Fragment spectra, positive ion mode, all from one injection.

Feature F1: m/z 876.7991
m/z: 577.5798; int: 999
m/z: 603.6255; int: 427
m/z: 579.5845; int: 217
m/z: 575.6044; int: 216
m/z: 605.6202; int: 124; ion: C41H81O2+
m/z: 859.8210; int: 96
m/z: 551.5825; int: 76
m/z: 549.5570; int: 26
Assignment: The ion is C55H106NO6+. Class: Glycerolipids. A better scan would help confirm this. Confidence 0.96. Observed at 71.5 min.

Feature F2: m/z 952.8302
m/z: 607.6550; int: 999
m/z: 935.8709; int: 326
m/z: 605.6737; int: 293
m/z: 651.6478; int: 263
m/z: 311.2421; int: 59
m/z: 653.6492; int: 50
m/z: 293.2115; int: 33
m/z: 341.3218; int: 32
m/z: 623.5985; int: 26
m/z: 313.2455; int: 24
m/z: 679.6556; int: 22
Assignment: The ion is C61H110NO6+. A better scan would help confirm this. Observed at 71.6 min.

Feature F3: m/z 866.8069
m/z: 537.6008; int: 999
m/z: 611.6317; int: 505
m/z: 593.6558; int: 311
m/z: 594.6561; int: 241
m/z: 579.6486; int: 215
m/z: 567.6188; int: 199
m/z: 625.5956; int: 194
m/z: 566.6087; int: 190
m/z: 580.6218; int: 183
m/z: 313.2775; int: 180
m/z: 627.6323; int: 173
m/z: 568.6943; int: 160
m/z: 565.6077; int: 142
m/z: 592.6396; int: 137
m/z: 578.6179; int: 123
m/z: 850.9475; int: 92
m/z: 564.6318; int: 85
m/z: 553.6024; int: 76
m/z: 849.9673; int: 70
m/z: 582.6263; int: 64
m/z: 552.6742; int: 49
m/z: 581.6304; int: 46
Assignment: Best ion formula, uncertain: C54H106NO6+. What was isolated is the M+2 isotope of that ion. Observed at 71.6 min.

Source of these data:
Species: Homo sapiens
MS platform: LTQ Orbitrap Velos
Study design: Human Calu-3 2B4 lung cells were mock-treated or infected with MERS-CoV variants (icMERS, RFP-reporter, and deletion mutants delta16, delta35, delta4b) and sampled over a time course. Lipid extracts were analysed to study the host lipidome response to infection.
Treatment: MERS-CoV expressing RFP infection
Time: 7 hours
Material: Calu-3 2B4 cells
Method: lipidomics, positive mode
Title: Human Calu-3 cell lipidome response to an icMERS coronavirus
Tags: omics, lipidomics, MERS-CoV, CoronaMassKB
